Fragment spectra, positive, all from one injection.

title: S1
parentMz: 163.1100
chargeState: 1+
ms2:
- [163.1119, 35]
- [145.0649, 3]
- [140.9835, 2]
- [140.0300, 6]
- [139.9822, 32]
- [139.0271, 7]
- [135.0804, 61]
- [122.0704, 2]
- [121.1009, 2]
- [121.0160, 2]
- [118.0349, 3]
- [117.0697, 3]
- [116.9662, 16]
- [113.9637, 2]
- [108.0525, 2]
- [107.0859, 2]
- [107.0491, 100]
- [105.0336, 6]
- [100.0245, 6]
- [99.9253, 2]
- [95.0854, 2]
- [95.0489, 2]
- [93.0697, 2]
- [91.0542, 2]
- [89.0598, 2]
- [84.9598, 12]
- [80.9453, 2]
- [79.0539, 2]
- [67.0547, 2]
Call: Ion C11H15O+, likely [M+H]+ of C11H14O; structure open. Estimated probability 0.87. Retention time: 3.1 min.
Peaks:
105.0336 C7H5O+ (C4H10 lost)
107.0491 C7H7O+ (C4H8 lost)
135.0804 C9H11O+ (C2H4 lost)
163.1119 precursor

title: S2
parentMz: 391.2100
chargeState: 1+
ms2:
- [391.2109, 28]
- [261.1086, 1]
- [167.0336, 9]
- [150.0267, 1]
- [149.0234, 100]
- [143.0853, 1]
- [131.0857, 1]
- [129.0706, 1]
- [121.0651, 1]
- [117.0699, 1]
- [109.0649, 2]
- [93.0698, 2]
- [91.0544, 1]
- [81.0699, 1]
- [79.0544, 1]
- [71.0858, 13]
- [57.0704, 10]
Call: Ion C20H32NaO6+, likely [M+Na]+ of C20H32O6; structure open. This scan alone may not settle the call. Estimated probability 0.79. Retention time: 3.2 min.
Peaks:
57.0704 C4H9+
71.0858 C5H11+
149.0234 C8H5O3+
167.0336 C8H7O4+
391.2109 precursor

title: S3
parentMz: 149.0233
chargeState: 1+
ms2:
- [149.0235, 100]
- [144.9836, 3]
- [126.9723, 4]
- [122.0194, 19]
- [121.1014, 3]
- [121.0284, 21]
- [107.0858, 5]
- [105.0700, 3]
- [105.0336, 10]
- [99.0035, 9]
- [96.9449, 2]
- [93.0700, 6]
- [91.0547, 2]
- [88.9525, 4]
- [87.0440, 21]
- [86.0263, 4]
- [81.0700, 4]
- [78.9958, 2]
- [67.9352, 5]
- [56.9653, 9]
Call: Tentative composition C8H5O3+. Retention time: 3.2 min.

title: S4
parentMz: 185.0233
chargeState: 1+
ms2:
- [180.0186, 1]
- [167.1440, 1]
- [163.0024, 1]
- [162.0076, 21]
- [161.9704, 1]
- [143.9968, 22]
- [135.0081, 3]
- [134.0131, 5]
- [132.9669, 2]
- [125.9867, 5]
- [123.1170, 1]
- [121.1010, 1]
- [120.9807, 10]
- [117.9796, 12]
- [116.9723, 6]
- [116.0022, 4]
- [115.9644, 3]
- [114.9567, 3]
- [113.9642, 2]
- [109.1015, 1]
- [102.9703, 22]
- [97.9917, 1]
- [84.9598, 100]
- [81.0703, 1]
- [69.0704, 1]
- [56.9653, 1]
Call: Likely calcium adduct ion: CaC5H9N2O3+. Estimated probability 0.93. Retention time: 3.0 min.

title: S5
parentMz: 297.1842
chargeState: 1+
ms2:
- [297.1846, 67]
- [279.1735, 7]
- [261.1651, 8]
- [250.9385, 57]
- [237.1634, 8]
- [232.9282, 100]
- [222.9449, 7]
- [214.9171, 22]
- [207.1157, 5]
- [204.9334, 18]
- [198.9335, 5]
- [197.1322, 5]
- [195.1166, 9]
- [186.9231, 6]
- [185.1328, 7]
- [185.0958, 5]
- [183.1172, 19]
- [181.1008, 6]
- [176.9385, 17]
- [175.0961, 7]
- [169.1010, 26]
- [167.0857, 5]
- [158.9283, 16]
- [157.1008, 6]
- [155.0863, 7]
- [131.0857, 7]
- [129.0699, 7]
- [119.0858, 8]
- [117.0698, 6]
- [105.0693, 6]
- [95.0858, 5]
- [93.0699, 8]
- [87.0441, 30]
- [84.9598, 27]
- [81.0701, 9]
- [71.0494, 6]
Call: Tentative composition C20H25O2+. Much of the strong signal is not assigned to this ion. Retention time: 3.1 min.

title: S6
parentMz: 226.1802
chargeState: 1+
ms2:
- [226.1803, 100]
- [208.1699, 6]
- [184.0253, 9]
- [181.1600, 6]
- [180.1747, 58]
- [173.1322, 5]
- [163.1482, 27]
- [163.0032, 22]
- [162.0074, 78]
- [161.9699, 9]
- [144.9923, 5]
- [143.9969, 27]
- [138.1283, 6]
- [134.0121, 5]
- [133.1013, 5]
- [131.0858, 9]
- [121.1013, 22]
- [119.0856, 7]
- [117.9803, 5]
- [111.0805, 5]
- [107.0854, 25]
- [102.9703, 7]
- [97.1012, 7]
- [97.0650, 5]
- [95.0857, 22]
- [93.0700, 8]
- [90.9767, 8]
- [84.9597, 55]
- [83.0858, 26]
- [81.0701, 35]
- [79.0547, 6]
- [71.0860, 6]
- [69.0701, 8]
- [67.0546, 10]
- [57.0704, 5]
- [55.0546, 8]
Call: Tentative composition C13H24NO2+. Estimated probability 0.80. Retention time: 3.0 min.
Peaks:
55.0546 C4H7+
57.0704 C4H9+
67.0546 C5H7+
69.0701 C5H9+
71.0860 C5H11+
79.0547 C6H7+
81.0701 C6H9+
83.0858 C6H11+
93.0700 C7H9+
95.0857 C7H11+
97.0650 C6H9O+
97.1012 C7H13+
107.0854 C8H11+
111.0805 C7H11O+
119.0856 C9H11+
121.1013 C9H13+
131.0858 C10H11+ (C3H13NO2 lost)
133.1013 C10H13+ (C3H11NO2 lost)
138.1283 C9H16N+ (C4H8O2 lost)
163.1482 C12H19+ (CH5NO2 lost)
173.1322 C13H17+ (2 H2O + NH3 lost)
180.1747 C12H22N+ (CH2O2 lost)
208.1699 C13H22NO+ (H2O lost)
226.1803 precursor

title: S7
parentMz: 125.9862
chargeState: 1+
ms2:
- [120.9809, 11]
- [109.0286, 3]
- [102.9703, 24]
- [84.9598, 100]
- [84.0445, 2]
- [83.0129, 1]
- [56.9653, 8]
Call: Likely calcium adduct ion: CaC3H4NO2+. Estimated probability 0.65. Retention time: 3.1 min.

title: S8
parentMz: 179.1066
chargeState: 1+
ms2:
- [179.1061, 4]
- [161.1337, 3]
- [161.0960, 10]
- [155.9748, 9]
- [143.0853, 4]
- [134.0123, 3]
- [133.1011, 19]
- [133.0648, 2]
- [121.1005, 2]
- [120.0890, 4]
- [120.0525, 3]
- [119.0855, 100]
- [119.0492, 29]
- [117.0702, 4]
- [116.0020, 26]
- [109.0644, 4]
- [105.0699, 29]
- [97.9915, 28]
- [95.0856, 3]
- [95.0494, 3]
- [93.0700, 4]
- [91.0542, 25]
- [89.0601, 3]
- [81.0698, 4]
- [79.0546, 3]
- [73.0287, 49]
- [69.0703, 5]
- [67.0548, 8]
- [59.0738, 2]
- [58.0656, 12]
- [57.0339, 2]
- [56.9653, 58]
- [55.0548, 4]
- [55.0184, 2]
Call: Ion C11H15O2+, likely [M+H]+ of C11H14O2; structure open. Estimated probability 0.79. Retention time: 3.2 min.
Structure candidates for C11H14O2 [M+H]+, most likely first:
3-(4-ethylphenyl)propanoic Acid, CCc1ccc(CCC(=O)O)cc1 0.06
2-Phenylpropyl Acetate, CC(=O)OCC(C)c1ccccc1 0.05
something else 0.89
Peaks:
67.0548 C5H7+
69.0703 C5H9+
73.0287 C3H5O2+
81.0698 C6H9+ (C5H6O2 lost)
91.0542 C7H7+ (C4H8O2 lost)
105.0699 C8H9+ (C3H6O2 lost)
119.0492 C8H7O+ (C3H8O lost)
119.0855 C9H11+ (C2H4O2 lost)
133.1011 C10H13+ (CH2O2 lost)
161.0960 C11H13O+ (H2O lost)
179.1061 precursor

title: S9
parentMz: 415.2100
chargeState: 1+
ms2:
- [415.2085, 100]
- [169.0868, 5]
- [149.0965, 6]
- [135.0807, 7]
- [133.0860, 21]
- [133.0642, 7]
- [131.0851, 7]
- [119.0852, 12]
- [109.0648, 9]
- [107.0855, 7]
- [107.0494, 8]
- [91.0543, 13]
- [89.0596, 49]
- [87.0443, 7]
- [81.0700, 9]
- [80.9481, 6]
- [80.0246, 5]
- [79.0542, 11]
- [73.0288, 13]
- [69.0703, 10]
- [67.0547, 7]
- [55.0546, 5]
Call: Tentative composition C22H32NaO6+. This ion alone may not settle the call. Estimated probability 0.83. Retention time: 3.1 min.
Peaks:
55.0546 C4H7+
67.0547 C5H7+
69.0703 C5H9+
73.0288 C3H5O2+
79.0542 C6H7+
81.0700 C6H9+
87.0443 C4H7O2+
91.0543 C7H7+
107.0494 C7H7O+
107.0855 C8H11+
109.0648 C7H9O+
119.0852 C9H11+
131.0851 C10H11+
133.0642 C9H9O+
135.0807 C9H11O+
149.0965 C10H13O+
169.0868 C9H13O3+
415.2085 precursor

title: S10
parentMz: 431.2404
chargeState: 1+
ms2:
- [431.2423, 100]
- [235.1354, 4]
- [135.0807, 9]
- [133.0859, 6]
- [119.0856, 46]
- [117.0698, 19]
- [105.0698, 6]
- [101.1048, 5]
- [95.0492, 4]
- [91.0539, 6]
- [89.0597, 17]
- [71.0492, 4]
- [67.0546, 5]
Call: Tentative composition C23H36NaO6+. This scan alone may not settle the call. Estimated probability 0.73. Retention time: 3.2 min.
Peaks:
67.0546 C5H7+
71.0492 C4H7O+
91.0539 C7H7+
95.0492 C6H7O+
105.0698 C8H9+
117.0698 C9H9+
119.0856 C9H11+
135.0807 C9H11O+
431.2423 precursor

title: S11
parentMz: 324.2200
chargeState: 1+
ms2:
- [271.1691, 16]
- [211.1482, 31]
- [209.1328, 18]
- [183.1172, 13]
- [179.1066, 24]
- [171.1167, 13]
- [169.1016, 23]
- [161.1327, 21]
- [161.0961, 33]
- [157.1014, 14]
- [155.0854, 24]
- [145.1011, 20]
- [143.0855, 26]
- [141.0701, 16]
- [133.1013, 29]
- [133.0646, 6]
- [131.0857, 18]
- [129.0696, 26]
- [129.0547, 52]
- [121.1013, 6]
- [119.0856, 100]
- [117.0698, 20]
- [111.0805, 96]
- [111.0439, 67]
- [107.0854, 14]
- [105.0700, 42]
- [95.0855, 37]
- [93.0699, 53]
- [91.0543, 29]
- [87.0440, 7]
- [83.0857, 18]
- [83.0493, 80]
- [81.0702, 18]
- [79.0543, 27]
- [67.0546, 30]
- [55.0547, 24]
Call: Low-mass fragments fit 161.1327 C12H17+, 145.1011 C11H13+, 133.1013 C10H13+, 131.0857 C10H11+, 121.1013 C9H13+, 119.0856 C9H11+, 117.0698 C9H9+, 111.0805 C7H11O+, 107.0854 C8H11+, 105.0700 C8H9+, 95.0855 C7H11+, 93.0699 C7H9+, 91.0543 C7H7+, 87.0440 C4H7O2+, 83.0857 C6H11+, 83.0493 C5H7O+, 81.0702 C6H9+, 79.0543 C6H7+, 67.0546 C5H7+, 55.0547 C4H7+. Candidate ion formulas, none certain: C15H34NO4S+ (score 0.22, explains 92%). Retention time: 3.2 min.

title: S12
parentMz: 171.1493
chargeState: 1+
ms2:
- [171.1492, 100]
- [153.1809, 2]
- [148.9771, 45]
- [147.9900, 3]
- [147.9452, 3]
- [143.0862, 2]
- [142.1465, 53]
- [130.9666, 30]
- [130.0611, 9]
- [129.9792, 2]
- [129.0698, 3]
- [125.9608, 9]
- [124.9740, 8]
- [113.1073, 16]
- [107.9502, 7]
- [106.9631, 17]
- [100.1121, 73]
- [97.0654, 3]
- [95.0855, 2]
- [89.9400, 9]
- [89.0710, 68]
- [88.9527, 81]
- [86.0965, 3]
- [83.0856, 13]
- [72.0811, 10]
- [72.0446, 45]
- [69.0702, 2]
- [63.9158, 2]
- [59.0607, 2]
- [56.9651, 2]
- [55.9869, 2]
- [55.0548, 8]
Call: Ion C9H19N2O+, likely [M+H]+ of C9H18N2O; structure open. Estimated probability 0.90. Retention time: 3.0 min.
Structure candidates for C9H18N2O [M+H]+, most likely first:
3-Cyclohexyl-1,1-dimethylurea, CN(C)C(=O)NC1CCCCC1 0.33
1-Cyclohexyl-3-ethylurea, CCNC(=O)NC1CCCCC1 0.04
something else 0.63
Peaks:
55.0548 C4H7+
72.0446 C3H6NO+ (C6H13N lost)
72.0811 C4H10N+ (C5H9NO lost)
83.0856 C6H11+ (C3H8N2O lost)
89.0710 C3H9N2O+ (C6H10 lost)
100.1121 C6H14N+ (C3H5NO lost)
113.1073 C6H13N2+ (C3H6O lost)
171.1492 precursor

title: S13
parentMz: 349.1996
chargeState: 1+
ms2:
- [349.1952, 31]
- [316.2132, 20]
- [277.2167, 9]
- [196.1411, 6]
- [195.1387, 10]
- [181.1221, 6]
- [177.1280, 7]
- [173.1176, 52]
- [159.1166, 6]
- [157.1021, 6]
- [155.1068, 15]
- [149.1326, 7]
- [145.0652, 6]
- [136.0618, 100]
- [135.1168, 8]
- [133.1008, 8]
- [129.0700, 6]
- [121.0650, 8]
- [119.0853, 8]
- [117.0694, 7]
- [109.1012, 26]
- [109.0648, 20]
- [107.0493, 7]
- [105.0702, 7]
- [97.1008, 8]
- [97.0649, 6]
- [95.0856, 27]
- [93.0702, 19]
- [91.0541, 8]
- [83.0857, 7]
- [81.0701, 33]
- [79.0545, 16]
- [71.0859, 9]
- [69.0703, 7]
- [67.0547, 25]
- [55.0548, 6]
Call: Tentative composition C20H29O5+. This scan alone may not settle the call. Estimated probability 0.78. Retention time: 3.1 min.
Peaks:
55.0548 C4H7+
67.0547 C5H7+
69.0703 C5H9+
71.0859 C5H11+
79.0545 C6H7+
81.0701 C6H9+
83.0857 C6H11+
91.0541 C7H7+
93.0702 C7H9+
95.0856 C7H11+
97.0649 C6H9O+
97.1008 C7H13+
105.0702 C8H9+
107.0493 C7H7O+
109.0648 C7H9O+
109.1012 C8H13+
117.0694 C9H9+
119.0853 C9H11+
121.0650 C8H9O+
129.0700 C10H9+
133.1008 C10H13+
135.1168 C10H15+
145.0652 C10H9O+
149.1326 C11H17+
155.1068 C9H15O2+
157.1021 C12H13+
159.1166 C12H15+
173.1176 C9H17O3+
177.1280 C12H17O+
181.1221 C11H17O2+
195.1387 C12H19O2+
277.2167 C18H29O2+ (C2O3 lost)

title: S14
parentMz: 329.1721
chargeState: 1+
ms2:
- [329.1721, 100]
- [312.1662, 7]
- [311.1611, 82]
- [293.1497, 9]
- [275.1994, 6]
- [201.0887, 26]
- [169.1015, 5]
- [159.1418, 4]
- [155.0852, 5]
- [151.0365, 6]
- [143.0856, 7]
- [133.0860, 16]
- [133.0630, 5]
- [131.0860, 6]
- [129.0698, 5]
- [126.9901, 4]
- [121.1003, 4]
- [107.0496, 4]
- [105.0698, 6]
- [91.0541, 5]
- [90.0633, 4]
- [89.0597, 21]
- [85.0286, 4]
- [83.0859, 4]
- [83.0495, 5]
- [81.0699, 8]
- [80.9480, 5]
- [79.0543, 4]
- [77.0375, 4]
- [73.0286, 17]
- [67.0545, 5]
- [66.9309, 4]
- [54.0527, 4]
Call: Tentative composition C18H26NaO4+. Estimated probability 0.82. Retention time: 3.2 min.
Peaks:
67.0545 C5H7+
73.0286 C3H5O2+
79.0543 C6H7+
81.0699 C6H9+
83.0495 C5H7O+
83.0859 C6H11+
85.0286 C4H5O2+
91.0541 C7H7+
105.0698 C8H9+
107.0496 C7H7O+
121.1003 C9H13+
129.0698 C10H9+
131.0860 C10H11+
133.0630 C7H10NaO+
143.0856 C11H11+
151.0365 C6H8NaO3+
155.0852 C12H11+
169.1015 C13H13+
201.0887 C11H14NaO2+
311.1611 C18H24NaO3+ (H2O lost)
329.1721 precursor

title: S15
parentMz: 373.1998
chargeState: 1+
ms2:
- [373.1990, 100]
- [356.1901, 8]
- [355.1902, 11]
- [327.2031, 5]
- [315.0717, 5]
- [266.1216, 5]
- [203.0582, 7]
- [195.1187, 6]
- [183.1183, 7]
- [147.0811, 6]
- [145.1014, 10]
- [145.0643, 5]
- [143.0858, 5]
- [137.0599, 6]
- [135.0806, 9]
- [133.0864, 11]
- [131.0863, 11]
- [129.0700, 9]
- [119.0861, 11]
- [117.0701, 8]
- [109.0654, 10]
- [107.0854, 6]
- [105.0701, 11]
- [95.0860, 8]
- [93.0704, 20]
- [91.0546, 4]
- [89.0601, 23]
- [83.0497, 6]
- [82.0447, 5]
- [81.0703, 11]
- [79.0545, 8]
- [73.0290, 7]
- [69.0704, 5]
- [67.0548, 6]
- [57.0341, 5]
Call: Tentative composition C20H30NaO5+. Estimated probability 0.78. Retention time: 3.1 min.
Peaks:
57.0341 C3H5O+
67.0548 C5H7+
69.0704 C5H9+
73.0290 C3H5O2+
79.0545 C6H7+
81.0703 C6H9+
83.0497 C5H7O+
91.0546 C7H7+
93.0704 C7H9+
95.0860 C7H11+
105.0701 C8H9+
107.0854 C8H11+
109.0654 C7H9O+
117.0701 C9H9+
119.0861 C9H11+
129.0700 C10H9+
131.0863 C10H11+
135.0806 C9H11O+
137.0599 C8H9O2+
143.0858 C11H11+
145.0643 C10H9O+
145.1014 C11H13+
147.0811 C10H11O+
355.1902 C20H28NaO4+ (H2O lost)
373.1990 precursor

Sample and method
Source given for the study: environmental samples
MS platform: Q Exactive
Preparation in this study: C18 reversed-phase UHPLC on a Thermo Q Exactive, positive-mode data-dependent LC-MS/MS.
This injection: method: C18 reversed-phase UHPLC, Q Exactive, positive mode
Project: EMP 500 Metabolomics
MassIVE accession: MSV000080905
